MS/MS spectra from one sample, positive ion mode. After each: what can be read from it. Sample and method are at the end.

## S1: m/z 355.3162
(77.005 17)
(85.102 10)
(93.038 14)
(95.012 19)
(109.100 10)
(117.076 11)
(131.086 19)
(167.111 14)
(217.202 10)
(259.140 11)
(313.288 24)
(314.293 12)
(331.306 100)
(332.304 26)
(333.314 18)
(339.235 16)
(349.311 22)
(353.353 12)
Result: Fragments with one fitting formula: 109.100 C8H13+, 95.012 C5H3O2+. No formula scored well. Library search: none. Elutes at 311 s.

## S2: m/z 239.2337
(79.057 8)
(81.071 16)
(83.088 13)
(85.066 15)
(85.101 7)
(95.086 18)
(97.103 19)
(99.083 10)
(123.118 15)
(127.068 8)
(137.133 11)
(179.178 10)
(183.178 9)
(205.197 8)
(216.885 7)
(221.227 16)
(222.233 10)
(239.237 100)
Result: No formula scored well. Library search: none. Elutes at 312 s.

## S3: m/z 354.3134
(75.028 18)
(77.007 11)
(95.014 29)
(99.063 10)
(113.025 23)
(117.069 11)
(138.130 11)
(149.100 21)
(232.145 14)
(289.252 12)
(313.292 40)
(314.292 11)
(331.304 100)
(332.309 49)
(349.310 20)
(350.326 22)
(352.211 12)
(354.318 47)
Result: Fragments with one fitting formula: 117.069 C9H9+. No formula scored well. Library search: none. Elutes at 312 s.

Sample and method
Acquired on: maXis
Study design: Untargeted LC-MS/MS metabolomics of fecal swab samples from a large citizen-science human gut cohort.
Run details: run type: blank
Project: AmericanGut3K dataset
Tags: Fecal
Accession: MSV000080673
